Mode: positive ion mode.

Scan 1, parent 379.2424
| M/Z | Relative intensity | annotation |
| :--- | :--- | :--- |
| 251.0880 | 20 |  |
| 250.0853 | 100 | C16H12NO2+ |
| 233.0786 | 4 |  |
| 232.0741 | 38 |  |
| 205.0846 | 5 |  |
| 204.0786 | 26 | C15H10N+ |
| 203.0715 | 9 |  |
| 177.0676 | 4 |  |
| 176.0631 | 6 |  |
| 105.0323 | 4 | C7H5O+ |
ID: Likely Octocrylene, CCCCC(CC)COC(=O)C(C#N)=C(c1ccccc1)c1ccccc1 (C24H27NO2, [M+NH4]+). Class: Benzene and substituted derivatives. Elutes at 438 s.
Structure candidates for C24H27NO2 [M+NH4]+, most likely first: 0.77 Octocrylene, CCCCC(CC)COC(=O)C(C#N)=C(c1ccccc1)c1ccccc1; 0.04 octan-2-yl 2-cyano-3,3-diphenylprop-2-enoate, CCCCCCC(C)OC(=O)C(C#N)=C(c1ccccc1)c1ccccc1; 0.19 other

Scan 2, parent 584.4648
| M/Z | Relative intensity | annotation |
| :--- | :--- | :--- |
| 584.4715 | 100 | C30H66NO9+ (precursor) |
| 568.4503 | 20 |  |
| 567.4440 | 71 | C30H63O9+ (NH3 lost) |
| 371.2240 | 16 | C16H35O9+ |
| 329.3045 | 6 |  |
| 285.2772 | 6 | C18H37O2+ |
| 283.2627 | 13 | C18H35O2+ |
| 221.1369 | 8 | C10H21O5+ |
| 177.1117 | 29 | C8H17O4+ |
| 133.0861 | 25 | C6H13O3+ |
ID: C30H66NO9+; most likely C30H62O9 as [M+NH4]+. No structure assigned. Class: Organooxygen compounds. Elutes at 440 s.
Structure candidates for C30H62O9 [M+NH4]+, most likely first: 0.51 CCCCCCCCCCCCCCOCCOCCOCCOCCOCCOCCOCCOCCO; 0.49 other

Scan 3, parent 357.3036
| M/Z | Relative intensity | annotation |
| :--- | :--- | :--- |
| 340.2870 | 18 |  |
| 339.2880 | 54 | C21H39O3+ (H2O lost) |
| 265.2523 | 93 | C18H33O+ (C3H8O3 lost) |
| 248.2432 | 17 |  |
| 247.2407 | 40 | C18H31+ |
| 163.0741 | 100 |  |
| 149.1301 | 15 | C11H17+ |
| 123.1146 | 15 | C9H15+ |
| 109.0990 | 13 | C8H13+ |
| 105.0340 | 39 | C7H5O+ |
ID: The ion is C21H41O4+. Elutes at 441 s.

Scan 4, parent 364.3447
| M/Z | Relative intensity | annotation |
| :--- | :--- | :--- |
| 348.3170 | 15 |  |
| 347.3149 | 61 | C20H43O4+ (NH3 lost) |
| 285.2777 | 9 | C18H37O2+ (C2H9NO2 lost) |
| 241.2473 | 7 |  |
| 232.0741 | 7 |  |
| 197.2223 | 10 |  |
| 153.0981 | 5 |  |
| 151.0965 | 100 | C6H15O4+ |
| 133.0855 | 18 |  |
| 127.1451 | 8 |  |
ID: Tentatively 2-[2-(2-tetradecoxyethoxy)ethoxy]ethanol, CCCCCCCCCCCCCCOCCOCCOCCO or a related isomer (C20H42O4, [M+NH4]+). Class: Organooxygen compounds. This scan alone may not settle the call. Elutes at 442 s.
Structure candidates for C20H42O4 [M+NH4]+, most likely first: 0.64 2-[2-(2-tetradecoxyethoxy)ethoxy]ethanol, CCCCCCCCCCCCCCOCCOCCOCCO; 0.36 other

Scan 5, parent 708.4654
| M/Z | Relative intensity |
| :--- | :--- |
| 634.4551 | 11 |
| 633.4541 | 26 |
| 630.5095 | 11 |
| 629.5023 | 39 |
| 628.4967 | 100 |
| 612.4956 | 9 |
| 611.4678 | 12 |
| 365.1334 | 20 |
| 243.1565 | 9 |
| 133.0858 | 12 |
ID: Tentative composition C34H71KNO11+. This ion alone may not settle the call. Elutes at 454 s.

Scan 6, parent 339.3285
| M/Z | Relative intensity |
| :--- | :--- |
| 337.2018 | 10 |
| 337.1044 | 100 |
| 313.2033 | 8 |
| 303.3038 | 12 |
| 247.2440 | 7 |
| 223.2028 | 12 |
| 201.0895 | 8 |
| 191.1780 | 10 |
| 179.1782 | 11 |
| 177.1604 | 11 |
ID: Tentative composition C22H43O2+. This scan alone may not settle the call. Much of the strong signal is not assigned to this ion. Elutes at 457 s.

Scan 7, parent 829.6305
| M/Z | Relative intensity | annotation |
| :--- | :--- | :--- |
| 419.2455 | 12 |  |
| 309.2776 | 65 | C20H37O2+ |
| 289.2365 | 16 | C16H33O4+ |
| 233.1731 | 13 | C12H25O4+ |
| 232.1983 | 22 |  |
| 231.1945 | 56 | C13H27O3+ |
| 174.1551 | 10 |  |
| 173.1532 | 100 | C10H21O2+ |
| 117.0904 | 14 | C6H13O2+ |
| 115.1107 | 26 | C7H15O+ |
ID: C43H89O14+; most likely C43H88O14 as [M+H]+. No structure assigned. Elutes at 457 s.
Structure candidates for C43H88O14 [M+H]+, most likely first: 0.18 CCCCOC(C)COC(C)COC(C)COC(C)COC(C)COC(C)COC(C)COC(C)COC(C)COC(C)COC(C)COC(C)COC(C)CO; 0.08 CCCCOCC(C)OCC(C)OCC(C)OCC(C)OCC(C)OCC(C)OCC(C)OCC(C)OCC(C)OCC(C)OCC(C)OCC(C)OCC(C)O (in silico); 0.05 CCCCOCCCOCCCOCCCOCCCOCCCOCCCOCCCOCCCOCCCOCCCOCCCOCCCOCCCO; 0.69 other

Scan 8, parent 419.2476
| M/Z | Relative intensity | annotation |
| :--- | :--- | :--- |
| 417.3417 | 9 |  |
| 405.3572 | 13 |  |
| 401.2174 | 6 |  |
| 341.2890 | 8 |  |
| 340.2871 | 32 |  |
| 339.2841 | 100 | C19H40NaO3+ (SO3 lost) |
| 295.1836 | 8 |  |
| 195.1246 | 14 |  |
| 189.0281 | 7 |  |
| 151.1048 | 6 |  |
ID: Tentative composition C19H40NaO6S+. This ion alone may not settle the call. Elutes at 459 s.

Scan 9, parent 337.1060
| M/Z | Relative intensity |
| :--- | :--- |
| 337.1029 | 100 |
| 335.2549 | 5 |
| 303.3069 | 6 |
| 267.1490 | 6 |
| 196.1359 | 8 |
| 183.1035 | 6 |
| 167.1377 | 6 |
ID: The ion is C18H18NaO5+. This ion alone may not settle the call. Elutes at 460 s.

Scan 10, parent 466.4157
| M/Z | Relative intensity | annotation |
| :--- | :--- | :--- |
| 451.3995 | 7 |  |
| 450.3833 | 23 |  |
| 449.3842 | 100 | C25H53O6+ (NH3 lost) |
| 299.2880 | 8 |  |
| 241.1515 | 7 |  |
| 240.1535 | 5 |  |
| 239.1470 | 36 | C10H23O6+ |
| 221.1325 | 9 |  |
| 177.1169 | 8 |  |
| 133.0853 | 25 |  |
ID: C25H56NO6+; most likely C25H52O6 as [M+NH4]+. No structure assigned. Elutes at 461 s.
Structure candidates for C25H52O6 [M+NH4]+, most likely first: 0.45 CCCCCCCCCCCCCCCOCCOCCOCCOCCOCCO; 0.07 CC(C)CCCC(C)CCCC(C)CCOCCOCCOCCOCCOCCO; 0.48 other

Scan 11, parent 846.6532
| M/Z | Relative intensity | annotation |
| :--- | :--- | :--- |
| 846.6525 | 100 | C43H92NO14+ (precursor) |
| 829.6197 | 4 | C43H89O14+ (NH3 lost) |
| 347.2755 | 3 |  |
| 289.2353 | 5 | C16H33O4+ |
| 232.1975 | 2 |  |
| 231.1942 | 12 | C13H27O3+ |
| 175.1310 | 3 | C9H19O3+ |
| 174.1578 | 2 |  |
| 173.1527 | 13 | C10H21O2+ |
| 115.1106 | 5 | C7H15O+ |
ID: Tentative composition C43H92NO14+. Class: Organooxygen compounds. Elutes at 462 s.
Structure candidates for C43H88O14 [M+NH4]+, most likely first: 0.26 CCCCOC(C)COC(C)COC(C)COC(C)COC(C)COC(C)COC(C)COC(C)COC(C)COC(C)COC(C)COC(C)COC(C)CO; 0.09 CCCCOCC(C)OCC(C)OCC(C)OCC(C)OCC(C)OCC(C)OCC(C)OCC(C)OCC(C)OCC(C)OCC(C)OCC(C)OCC(C)O (in silico); 0.65 other

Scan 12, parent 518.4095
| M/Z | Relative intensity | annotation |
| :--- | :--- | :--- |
| 485.3679 | 9 |  |
| 484.3697 | 23 |  |
| 483.3674 | 100 | C28H51O6+ (H2O + NH3 lost) |
| 481.3484 | 11 |  |
| 479.2289 | 11 |  |
| 313.2713 | 36 | C19H37O3+ |
| 245.1363 | 28 | C12H21O5+ |
| 227.1254 | 40 | C12H19O4+ |
| 177.1101 | 10 |  |
| 133.0845 | 14 |  |
ID: Tentative composition C28H56NO7+. Elutes at 470 s.

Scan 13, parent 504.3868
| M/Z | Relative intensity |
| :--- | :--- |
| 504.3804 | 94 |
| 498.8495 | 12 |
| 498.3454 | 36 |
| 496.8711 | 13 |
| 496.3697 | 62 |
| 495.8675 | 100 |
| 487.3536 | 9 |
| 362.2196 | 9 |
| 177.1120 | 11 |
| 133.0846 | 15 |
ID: Tentative composition C27H54NO7+. This scan alone may not settle the call. Much of the strong signal is not assigned to this ion. Elutes at 472 s.

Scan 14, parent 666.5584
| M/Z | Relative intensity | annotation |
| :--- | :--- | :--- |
| 663.4901 | 25 |  |
| 649.5219 | 15 | C36H73O9+ (NH3 lost) |
| 433.3482 | 14 | C24H49O6+ |
| 361.2883 | 14 | C27H37+ |
| 290.2374 | 15 |  |
| 289.2345 | 36 | C16H33O4+ |
| 218.1810 | 16 |  |
| 217.1787 | 42 | C12H25O3+ |
| 146.1268 | 18 |  |
| 145.1212 | 100 | C8H17O2+ |
ID: C36H76NO9+; most likely C36H72O9 as [M+NH4]+. No structure assigned. Elutes at 474 s.
Structure candidates for C36H72O9 [M+NH4]+, most likely first: 0.47 1,6,11,16,21,26,31,36,41-nonaoxacyclopentatetracontane, C1CCOCCCCOCCCCOCCCCOCCCCOCCCCOCCCCOCCCCOCCCCOC1; 0.03 CCC1COC(CC)COC(CC)COC(CC)COC(CC)COC(CC)COC(CC)COC(CC)COC(CC)CO1 (in silico); 0.50 other

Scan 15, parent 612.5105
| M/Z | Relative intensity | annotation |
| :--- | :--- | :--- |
| 612.5030 | 100 | C32H70NO9+ (precursor) |
| 597.4787 | 6 |  |
| 596.4809 | 17 |  |
| 595.4766 | 42 | C32H67O9+ (NH3 lost) |
| 372.2311 | 3 |  |
| 371.2244 | 10 | C16H35O9+ |
| 357.3334 | 3 |  |
| 313.3088 | 7 | C20H41O2+ |
| 177.1105 | 6 |  |
| 133.0864 | 5 |  |
ID: Tentatively CCCCCCCCCCCCCCCCOCCOCCOCCOCCOCCOCCOCCOCCO or a related isomer (C32H66O9, [M+NH4]+). Class: Organooxygen compounds. Elutes at 475 s.
Structure candidates for C32H66O9 [M+NH4]+, most likely first: 0.54 CCCCCCCCCCCCCCCCOCCOCCOCCOCCOCCOCCOCCOCCO; 0.46 other

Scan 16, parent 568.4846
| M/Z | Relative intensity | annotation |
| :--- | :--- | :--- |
| 568.4769 | 87 | C30H66NO8+ (precursor) |
| 553.4572 | 7 |  |
| 552.4548 | 28 |  |
| 551.4506 | 100 | C30H63O8+ (NH3 lost) |
| 357.3336 | 8 |  |
| 327.1999 | 21 | C14H31O8+ |
| 313.3090 | 11 |  |
| 221.1372 | 5 |  |
| 177.1102 | 11 |  |
| 133.0854 | 13 |  |
ID: Tentatively CCCCCCCCCCCCCCCCOCCOCCOCCOCCOCCOCCOCCO or a related isomer (C30H62O8, [M+NH4]+). Elutes at 477 s.
Structure candidates for C30H62O8 [M+NH4]+, most likely first: 0.56 CCCCCCCCCCCCCCCCOCCOCCOCCOCCOCCOCCOCCO; 0.04 CCCCCCCCC(CCCCCC)COCCOCCOCCOCCOCCOCCOCCO; 0.40 other

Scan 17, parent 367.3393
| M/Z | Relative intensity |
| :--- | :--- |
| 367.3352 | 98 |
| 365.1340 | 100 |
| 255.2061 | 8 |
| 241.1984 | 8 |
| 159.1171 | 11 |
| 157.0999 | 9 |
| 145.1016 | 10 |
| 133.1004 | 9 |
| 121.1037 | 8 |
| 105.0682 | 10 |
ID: Tentative composition C27H43+. This scan alone may not settle the call. Elutes at 477 s.

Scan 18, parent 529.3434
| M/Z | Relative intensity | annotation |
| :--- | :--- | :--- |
| 529.3419 | 9 | C25H53O9S+ (precursor) |
| 450.3900 | 43 |  |
| 449.3816 | 100 | C25H53O6+ (SO3 lost) |
| 327.2888 | 8 | C20H39O3+ |
| 299.2944 | 11 | C19H39O2+ |
| 283.1786 | 11 |  |
| 239.1467 | 22 |  |
| 229.1408 | 11 | C12H21O4+ |
| 177.1124 | 10 | C8H17O4+ |
| 133.0859 | 19 | C6H13O3+ |
ID: C25H53O9S+; most likely C25H52O9S as [M+H]+. No structure assigned. This scan alone may not settle the call. Elutes at 483 s.
Structure candidates for C25H52O9S [M+H]+, most likely first: 0.33 CCCCCCCCCCCCCCCOCCOCCOCCOCCOCCOS(=O)(=O)O; 0.67 other

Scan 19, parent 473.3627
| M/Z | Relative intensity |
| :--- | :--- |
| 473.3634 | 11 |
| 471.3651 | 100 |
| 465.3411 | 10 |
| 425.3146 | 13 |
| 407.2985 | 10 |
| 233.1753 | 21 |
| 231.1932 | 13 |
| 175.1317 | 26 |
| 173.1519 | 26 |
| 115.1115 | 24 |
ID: Tentative composition C30H49O4+. Elutes at 483 s.

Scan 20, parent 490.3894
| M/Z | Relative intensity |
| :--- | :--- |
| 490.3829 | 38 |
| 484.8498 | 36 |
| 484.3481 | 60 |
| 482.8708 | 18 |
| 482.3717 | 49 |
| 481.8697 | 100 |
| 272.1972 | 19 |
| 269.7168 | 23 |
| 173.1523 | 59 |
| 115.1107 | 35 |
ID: Tentative composition C30H52NO4+. This scan alone may not settle the call. Much of the strong signal is not assigned to this ion. Elutes at 483 s.

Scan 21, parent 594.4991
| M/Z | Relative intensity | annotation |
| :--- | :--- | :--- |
| 594.4926 | 100 | C32H68NO8+ (precursor) |
| 579.4741 | 9 |  |
| 578.4705 | 31 |  |
| 577.4662 | 80 | C32H65O8+ (NH3 lost) |
| 516.3907 | 21 |  |
| 515.3904 | 47 |  |
| 339.3210 | 11 |  |
| 327.1996 | 24 | C14H31O8+ |
| 177.1116 | 9 |  |
| 133.0839 | 14 |  |
ID: Tentative composition C32H68NO8+. This scan alone may not settle the call. Elutes at 486 s.
Structure candidates for C32H64O8 [M+NH4]+, most likely first: 0.25 CCCCCCCCC=CCCCCCCCCOCCOCCOCCOCCOCCOCCOCCO; 0.75 other

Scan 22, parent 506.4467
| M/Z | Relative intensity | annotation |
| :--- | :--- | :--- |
| 506.4402 | 6 | C28H60NO6+ (precursor) |
| 491.4217 | 4 |  |
| 490.4165 | 38 |  |
| 489.4134 | 100 | C28H57O6+ (NH3 lost) |
| 240.1527 | 4 |  |
| 239.1480 | 26 | C10H23O6+ |
| 177.1099 | 6 |  |
| 133.0851 | 9 |  |
| 109.1025 | 3 |  |
ID: Tentatively CCCCCCCCC=CCCCCCCCCOCCOCCOCCOCCOCCO or a related isomer (C28H56O6, [M+NH4]+). Elutes at 486 s.
Structure candidates for C28H56O6 [M+NH4]+, most likely first: 0.58 CCCCCCCCC=CCCCCCCCCOCCOCCOCCOCCOCCO; 0.42 other

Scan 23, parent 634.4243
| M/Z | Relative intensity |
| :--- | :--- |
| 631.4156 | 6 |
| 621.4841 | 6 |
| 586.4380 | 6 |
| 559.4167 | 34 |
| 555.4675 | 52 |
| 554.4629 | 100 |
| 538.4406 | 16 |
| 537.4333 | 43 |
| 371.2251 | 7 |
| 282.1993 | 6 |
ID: Tentative composition C29H64NO11S+. This scan alone may not settle the call. Elutes at 489 s.

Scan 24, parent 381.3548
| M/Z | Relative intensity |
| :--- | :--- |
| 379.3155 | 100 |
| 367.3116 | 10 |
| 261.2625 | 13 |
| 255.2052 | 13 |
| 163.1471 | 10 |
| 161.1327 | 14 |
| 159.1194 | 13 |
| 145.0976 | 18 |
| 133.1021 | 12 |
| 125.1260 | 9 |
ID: Tentative composition C28H45+. This scan alone may not settle the call. Elutes at 490 s.

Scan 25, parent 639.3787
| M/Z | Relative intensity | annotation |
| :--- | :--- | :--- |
| 637.4661 | 15 |  |
| 632.4352 | 6 |  |
| 629.4580 | 13 |  |
| 628.9501 | 22 |  |
| 561.4207 | 6 |  |
| 560.4187 | 31 |  |
| 559.4160 | 100 | C29H60NaO8+ (SO3 lost) |
| 274.1718 | 6 |  |
| 177.1115 | 11 | C8H17O4+ |
| 133.0846 | 6 | C6H13O3+ |
ID: C29H60NaO11S+; most likely C29H60O11S as [M+Na]+. No structure assigned. This scan alone may not settle the call. Elutes at 493 s.
Structure candidates for C29H60O11S [M+Na]+, most likely first: 0.16 CCCCCCCCCCCCCCCOCCOCCOCCOCCOCCOCCOCCOS(=O)(=O)O (in silico); 0.84 other

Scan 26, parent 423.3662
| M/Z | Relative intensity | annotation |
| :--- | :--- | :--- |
| 423.3606 | 98 | C30H47O+ (precursor) |
| 339.2647 | 26 | C24H35O+ (C6H12 lost) |
| 327.2640 | 100 | C23H35O+ (C7H12 lost) |
| 245.1901 | 19 | C17H25O+ |
| 219.1732 | 35 | C15H23O+ |
| 217.1932 | 22 | C16H25+ |
| 205.1935 | 26 | C15H25+ |
| 121.0999 | 37 | C9H13+ |
| 119.0835 | 20 | C9H11+ |
| 107.0851 | 19 | C8H11+ |
ID: C30H47O+; most likely C30H46O as [M+H]+. No structure assigned. Elutes at 507 s.

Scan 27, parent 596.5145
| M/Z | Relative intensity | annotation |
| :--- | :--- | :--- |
| 596.5086 | 100 | C32H70NO8+ (precursor) |
| 581.4837 | 10 |  |
| 580.4835 | 35 |  |
| 579.4801 | 81 | C32H67O8+ (NH3 lost) |
| 473.4197 | 8 |  |
| 327.2000 | 20 | C14H31O8+ |
| 309.1880 | 8 | C14H29O7+ |
| 221.1436 | 11 |  |
| 177.1096 | 10 |  |
| 133.0843 | 8 |  |
ID: Tentative composition C32H70NO8+. This scan alone may not settle the call. Elutes at 513 s.
Structure candidates for C32H66O8 [M+NH4]+, most likely first: 0.33 CCCCCCCCCCCCCCCCCCOCCOCCOCCOCCOCCOCCOCCO; 0.67 other

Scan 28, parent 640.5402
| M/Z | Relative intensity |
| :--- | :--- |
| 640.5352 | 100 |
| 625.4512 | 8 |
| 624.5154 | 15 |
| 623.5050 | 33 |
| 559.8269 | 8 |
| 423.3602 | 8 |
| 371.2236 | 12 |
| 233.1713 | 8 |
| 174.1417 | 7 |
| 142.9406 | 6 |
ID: Tentative composition C34H74NO9+. This scan alone may not settle the call. Elutes at 514 s.

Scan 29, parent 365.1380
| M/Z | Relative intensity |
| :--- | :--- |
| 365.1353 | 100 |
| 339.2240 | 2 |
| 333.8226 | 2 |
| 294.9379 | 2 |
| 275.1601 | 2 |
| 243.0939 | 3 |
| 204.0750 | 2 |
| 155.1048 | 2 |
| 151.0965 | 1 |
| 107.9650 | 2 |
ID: Tentative composition C20H22NaO5+. This ion alone may not settle the call. Elutes at 553 s.

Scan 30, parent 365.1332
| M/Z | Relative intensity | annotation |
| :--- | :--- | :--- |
| 365.1346 | 100 | C20H22NaO5+ (precursor) |
| 281.1385 | 2 |  |
| 243.0963 | 2 | C13H16NaO3+ |
| 195.1045 | 3 |  |
| 184.8877 | 2 |  |
| 149.0372 | 3 |  |
| 133.0836 | 6 |  |
ID: Tentatively Di(propylene glycol) dibenzoate, CC(COCC(C)OC(=O)c1ccccc1)OC(=O)c1ccccc1 (C20H22O5, [M+Na]+). Class: Benzene and substituted derivatives. This ion alone may not settle the call. Elutes at 555 s.

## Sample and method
Organism or sample type: Homo sapiens
Acquired on: maXis
This injection: material: skin swab
Title: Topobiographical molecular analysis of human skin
